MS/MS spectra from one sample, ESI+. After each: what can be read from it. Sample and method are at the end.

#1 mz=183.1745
# MAJOR (> 25 %)
105.034	183.175 [precursor]
# MODERATE (5–25 %)
57.070 [C4H9+]	71.049 [C4H7O+]	71.086 [C5H11+]	81.070 [C6H9+]	95.086 [C7H11+ (loss of C5H12O)]	109.101 [C8H13+ (loss of C4H10O)]	123.081	123.117 [C9H15+ (loss of C3H8O)]
Identity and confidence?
C12H23O+; most likely C12H22O as [M+H]+. No structure assigned. Estimated probability 0.99. Retention 22.1 min.

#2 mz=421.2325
# MAJOR (> 25 %)
321.144 [C12H27NaO6P+]	421.232 [precursor]
# MODERATE (5–25 %)
146.982 [C2H5NaO4P+]	203.044 [C6H13NaO4P+]	217.161	221.055 [C6H15NaO5P+]
# MINOR (≤ 5 %)
97.930	147.117 [C11H15+]	223.149 [C17H19+]	304.181
Which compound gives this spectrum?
Tentatively Tri(butoxyethyl)phosphate, CCCCOCCOP(=O)(OCCOCCCC)OCCOCCCC (C18H39O7P, [M+Na]+). Estimated probability 0.54. Retention 21.6 min.
Candidates for C18H39O7P [M+Na]+, with the chance of each: 0.60 Tri(butoxyethyl)phosphate, CCCCOCCOP(=O)(OCCOCCCC)OCCOCCCC; 0.40 other

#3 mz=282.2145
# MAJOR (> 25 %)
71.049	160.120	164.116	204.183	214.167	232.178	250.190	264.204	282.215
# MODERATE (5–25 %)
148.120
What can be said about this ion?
Precursor loses H2O to 264.204, CH4O to 250.190. Small ions: 71.049 C4H7O+. Retention 21.7 min.

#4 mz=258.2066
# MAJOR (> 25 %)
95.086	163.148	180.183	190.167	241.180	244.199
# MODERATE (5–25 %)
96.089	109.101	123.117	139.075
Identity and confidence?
C14H28NO3+; most likely C14H24O3 as [M+NH4]+. No structure assigned. Some main peaks are unassigned, so the spectrum may be mixed. Retention 21.8 min.

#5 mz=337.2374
# MAJOR (> 25 %)
109.065 [C7H9O+]	131.086 [C10H11+]	135.081 [C9H11O+]	145.101 [C11H13+]	161.096 [C11H13O+]	217.159 [C15H21O+]	273.185 [C18H25O2+ (loss of C2H8O2)]	305.212 [C19H29O3+ (loss of CH4O)]
# MODERATE (5–25 %)
157.101 [C12H13+]	159.117 [C12H15+]
What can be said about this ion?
C20H33O4+; most likely C20H32O4 as [M+H]+. No structure assigned. Estimated probability 0.74. Retention 22.0 min.

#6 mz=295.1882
# MAJOR (> 25 %)
263.165	295.189 [precursor]
# MODERATE (5–25 %)
95.086 [C7H11+]	107.085 [C8H11+]	109.101 [C8H13+]	235.170 [C15H23O2+ (loss of H5NaO2)]	245.154	263.202	277.216	281.175
Annotation?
The ion is C15H28NaO4+. This ion alone may not settle the call. Estimated probability 0.97. Retention 22.0 min.

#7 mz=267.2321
# MAJOR (> 25 %)
95.086 [C7H11+]	119.086 [C9H11+]	121.101 [C9H13+]	123.117 [C9H15+]	133.101 [C10H13+]	135.117 [C10H15+]	175.148	217.195 [C16H25+ (loss of CH6O2)]	235.170	235.206 [C16H27O+ (loss of CH4O)]
What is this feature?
The ion is C17H31O2+. Estimated probability 1.00. Retention 22.0 min.

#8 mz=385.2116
# MAJOR (> 25 %)
349.235 [C19H34NaO4+ (loss of HCl)]	385.211 [precursor]
# MODERATE (5–25 %)
209.115 [C10H18NaO3+]	223.131 [C11H20NaO3+]	235.130 [C12H20NaO3+]	261.185	293.212	303.195	321.206	349.199
Annotation?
C19H35ClNaO4+; most likely C19H35ClO4 as [M+Na]+. No structure assigned. Estimated probability 0.81. Retention 21.9 min.

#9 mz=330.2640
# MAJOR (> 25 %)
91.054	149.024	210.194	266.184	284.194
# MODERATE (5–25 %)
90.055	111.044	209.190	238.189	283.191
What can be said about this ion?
The ion is C18H36NO4+. This scan alone may not settle the call. Some main peaks are unassigned, so the spectrum may be mixed. Retention 22.0 min.

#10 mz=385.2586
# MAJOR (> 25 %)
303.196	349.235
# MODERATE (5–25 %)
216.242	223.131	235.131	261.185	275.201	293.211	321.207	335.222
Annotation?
Ion formula probably C21H37O6+. Retention 21.9 min.

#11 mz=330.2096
# MAJOR (> 25 %)
169.105 [C10H17S+]	229.126 [C12H21O2S+]	246.153 [C12H24NO2S+ (loss of C5H8O)]	249.185 [C16H25O2+ (loss of CH7NOS)]	263.201 [C17H27O2+ (loss of H5NOS)]	270.189 [C15H28NOS+ (loss of C2H4O2)]	281.211 [C17H29O3+ (loss of H3NS)]
# MODERATE (5–25 %)
186.131 [C10H20NS+]	231.175 [C16H23O+ (loss of CH9NO2S)]	284.193
Which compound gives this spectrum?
Ion formula probably C17H32NO3S+. Estimated probability 0.56. Retention 21.7 min.

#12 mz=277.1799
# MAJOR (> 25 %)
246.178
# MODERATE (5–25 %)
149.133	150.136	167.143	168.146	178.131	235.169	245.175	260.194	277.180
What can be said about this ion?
The ion is C17H25O3+. This scan alone may not settle the call. Some main peaks are unassigned, so the spectrum may be mixed. Retention 21.7 min.

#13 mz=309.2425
# MAJOR (> 25 %)
133.102 [C10H13+]	147.117 [C11H15+]	193.123 [C12H17O2+]	209.118 [C12H17O3+]	221.118	249.185 [C16H25O2+ (loss of C3H8O)]	277.180	277.217 [C18H29O2+ (loss of CH4O)]	309.242 [precursor]
# MODERATE (5–25 %)
135.117 [C10H15+]
What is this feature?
The ion is C19H33O3+. This scan alone may not settle the call. Estimated probability 0.97. Retention 22.0 min.

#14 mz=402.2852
# MAJOR (> 25 %)
303.196 [C19H27O3+ (loss of C2H13NO3)]	335.222 [C20H31O4+ (loss of CH9NO2)]
# MODERATE (5–25 %)
173.132 [C13H17+]	216.943	261.185	275.199	279.195	293.211 [C18H29O3+]	321.206 [C19H29O4+ (loss of C2H11NO2)]	367.248 [C21H35O5+ (loss of H2O + NH3)]
Identity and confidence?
Ion formula probably C21H40NO6+. This spectrum alone may not be enough to confirm it. Estimated probability 0.61. Retention 21.9 min.

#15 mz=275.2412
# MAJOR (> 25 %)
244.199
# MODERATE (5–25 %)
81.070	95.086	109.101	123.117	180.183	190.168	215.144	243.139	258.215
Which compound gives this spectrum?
The ion is C15H32NO3+. What was isolated is the M+1 isotope of that ion. Retention 21.8 min.

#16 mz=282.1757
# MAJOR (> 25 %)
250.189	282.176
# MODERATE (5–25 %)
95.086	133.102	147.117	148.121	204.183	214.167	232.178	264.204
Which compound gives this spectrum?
Ion formula probably C14H26NaO4+. What was isolated is the M+1 isotope of that ion. Retention 21.7 min.

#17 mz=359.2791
# MAJOR (> 25 %)
93.070 [C7H9+]	139.076 [C8H11O2+]	141.127 [C9H17O+]	153.091 [C9H13O2+]	171.102 [C9H15O3+]	295.227 [C18H31O3+ (loss of C2H8O2)]	323.219
# MODERATE (5–25 %)
137.096 [C9H13O+]	253.216 [C16H29O2+]	277.217 [C18H29O2+ (loss of C2H10O3)]
Best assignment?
Ion formula probably C20H39O5+. This ion alone may not settle the call. Estimated probability 0.77. Retention 21.6 min.

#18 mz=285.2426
# MAJOR (> 25 %)
69.070 [C5H9+]	81.070 [C6H9+]	83.086 [C6H11+]	95.086 [C7H11+]	97.101 [C7H13+]	109.101 [C8H13+]	135.117 [C10H15+]	161.133	217.196 [C16H25+ (loss of CH8O3)]	235.206 [C16H27O+ (loss of CH6O2)]
Which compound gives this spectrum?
The ion is C17H33O3+. Estimated probability 1.00. Retention 22.0 min.

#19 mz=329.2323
# MAJOR (> 25 %)
95.086 [C7H11+]	209.190 [C14H25O+]	265.180 [C16H25O3+ (loss of C2H8O2)]	283.191 [C16H27O4+ (loss of C2H6O)]
# MODERATE (5–25 %)
69.070 [C5H9+]	81.070 [C6H9+]	141.128 [C9H17O+]	159.102 [C8H15O3+]	237.185 [C15H25O2+ (loss of C3H8O3)]	279.232
What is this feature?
C18H33O5+; most likely C18H32O5 as [M+H]+. No structure assigned. Estimated probability 0.82. Retention 22.1 min.

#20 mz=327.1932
# MAJOR (> 25 %)
277.217	309.243	327.194 [precursor]
# MODERATE (5–25 %)
81.070 [C6H9+]	98.984	121.101 [C9H13+]	125.096 [C8H13O+]	165.128 [C11H17O+]	263.201 [C17H27O2+ (loss of C2HNaO)]	295.227
Which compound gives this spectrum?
The ion is C19H28NaO3+. This ion alone may not settle the call. Estimated probability 0.98. Retention 22.0 min.

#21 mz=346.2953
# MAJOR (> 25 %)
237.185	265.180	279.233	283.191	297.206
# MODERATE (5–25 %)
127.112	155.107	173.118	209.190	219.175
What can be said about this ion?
The ion is C19H40NO4+. This ion alone may not settle the call. Some main peaks are unassigned, so the spectrum may be mixed. Retention 22.0 min.

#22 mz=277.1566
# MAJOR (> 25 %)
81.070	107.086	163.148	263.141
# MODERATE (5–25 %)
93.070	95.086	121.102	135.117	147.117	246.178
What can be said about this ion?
Small ions: 163.148 C12H19+, 147.117 C11H15+, 135.117 C10H15+, 121.102 C9H13+, 107.086 C8H11+, 95.086 C7H11+, 93.070 C7H9+, 81.070 C6H9+. Ranked ion formulas (unconfirmed): C13H26O4P+ 0.09. Retention 21.9 min.

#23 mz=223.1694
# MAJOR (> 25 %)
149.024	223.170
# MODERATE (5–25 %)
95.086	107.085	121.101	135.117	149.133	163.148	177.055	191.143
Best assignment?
The ion is C14H23O2+. Retention 21.8 min.

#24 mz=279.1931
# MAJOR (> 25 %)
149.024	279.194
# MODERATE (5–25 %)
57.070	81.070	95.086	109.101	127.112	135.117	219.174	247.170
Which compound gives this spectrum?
The ion is C15H28NaO3+. This ion alone may not settle the call. Retention 21.7 min.

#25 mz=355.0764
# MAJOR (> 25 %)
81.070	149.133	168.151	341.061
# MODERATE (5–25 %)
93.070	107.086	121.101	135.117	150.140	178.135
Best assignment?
Small ions: 149.133 C11H17+, 135.117 C10H15+, 121.101 C9H13+, 107.086 C8H11+, 93.070 C7H9+, 81.070 C6H9+. Ranked ion formulas (unconfirmed): C17H20ClO4S+ 0.17. Retention 21.7 min.

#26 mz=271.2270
# MAJOR (> 25 %)
95.086 [C7H11+]	109.101 [C8H13+]	123.117 [C9H15+]	137.133 [C10H17+]	161.133	179.143	193.195 [C14H25+ (loss of C2H6O3)]	203.180 [C15H23+ (loss of CH8O3)]	207.139	239.165
Identity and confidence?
C16H31O3+; most likely C16H30O3 as [M+H]+. No structure assigned. Estimated probability 0.82. Retention 21.8 min.

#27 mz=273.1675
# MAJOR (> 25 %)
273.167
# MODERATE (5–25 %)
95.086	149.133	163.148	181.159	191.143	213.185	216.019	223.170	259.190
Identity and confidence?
Small ions: 163.148 C12H19+, 149.133 C11H17+, 95.086 C7H11+. Retention 21.9 min.

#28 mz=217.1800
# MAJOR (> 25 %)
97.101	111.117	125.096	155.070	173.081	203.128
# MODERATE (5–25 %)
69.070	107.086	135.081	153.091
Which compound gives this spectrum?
C12H25O3+; most likely C12H24O3 as [M+H]+. No structure assigned. Retention 21.8 min.

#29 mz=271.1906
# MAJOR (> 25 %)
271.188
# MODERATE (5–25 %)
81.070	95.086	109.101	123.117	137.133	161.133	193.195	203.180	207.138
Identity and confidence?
Ranked ion formulas (unconfirmed): C15H27O4+ 0.87. Top candidate: [M+H]+ of C15H26O4. Assuming C15H27O4+: fragments: 207.138 C13H19O2+, 193.195 C14H25+, 161.133 C12H17+, 137.133 C10H17+, 123.117 C9H15+, 109.101 C8H13+, 95.086 C7H11+, 81.070 C6H9+. Retention 21.8 min.

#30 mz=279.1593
# MAJOR (> 25 %)
149.024 [C8H5O3+]
# MODERATE (5–25 %)
57.070 [C4H9+]	81.070 [C6H9+]	95.086 [C7H11+]	107.086 [C8H11+]	109.101 [C8H13+]	121.101 [C9H13+]	247.170	261.186	279.158 [precursor]
Annotation?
C16H23O4+; most likely C16H22O4 as [M+H]+. No structure assigned. Estimated probability 1.00. Retention 21.9 min.
Candidates for C16H22O4 [M+H]+, with the chance of each: 0.23 Dibutyl phthalate, CCCCOC(=O)c1ccccc1C(=O)OCCCC; 0.07 Diisobutyl phthalate, CC(C)COC(=O)c1ccccc1C(=O)OCC(C)C; 0.06 Octyl hydrogen phthalate, CCCCCCCCOC(=O)c1ccccc1C(=O)O; 0.06 MEHP, CCCCC(CC)COC(=O)c1ccccc1C(=O)O; 0.04 Di-tert-butyl phthalate, CC(C)(C)OC(=O)c1ccccc1C(=O)OC(C)(C)C; 0.54 other

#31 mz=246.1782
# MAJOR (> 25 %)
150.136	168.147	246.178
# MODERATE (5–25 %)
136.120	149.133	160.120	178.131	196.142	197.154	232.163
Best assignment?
Ion formula probably C13H25O4+. What was isolated is the M+1 isotope of that ion. Retention 21.8 min.

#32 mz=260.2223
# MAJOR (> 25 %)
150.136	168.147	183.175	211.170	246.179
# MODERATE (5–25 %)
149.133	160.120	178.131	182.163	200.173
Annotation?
C14H30NO3+; most likely C14H26O3 as [M+NH4]+. No structure assigned. Some main peaks are unassigned, so the spectrum may be mixed. Retention 21.9 min.

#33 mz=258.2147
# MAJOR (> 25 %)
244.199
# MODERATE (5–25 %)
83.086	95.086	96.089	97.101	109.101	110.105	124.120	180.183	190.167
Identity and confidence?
Ion formula probably C15H29O3+. What was isolated is the M+1 isotope of that ion. Retention 21.8 min.

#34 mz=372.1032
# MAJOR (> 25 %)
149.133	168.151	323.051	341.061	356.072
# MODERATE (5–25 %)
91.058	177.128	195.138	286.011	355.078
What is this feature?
Precursor loses CH5N to 341.061. Small ions: 149.133 C11H17+. Ranked ion formulas (unconfirmed): C17H23ClNO4S+ 0.18. Retention 21.8 min.

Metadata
Source given for the study: environmental samples
Preparation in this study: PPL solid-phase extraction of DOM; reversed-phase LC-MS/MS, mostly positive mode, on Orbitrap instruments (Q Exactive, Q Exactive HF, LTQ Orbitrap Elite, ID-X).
Material: algae extract 45% in marine DOM
Method: laboratory 24
Extract: PPL solid-phase extraction
Dataset: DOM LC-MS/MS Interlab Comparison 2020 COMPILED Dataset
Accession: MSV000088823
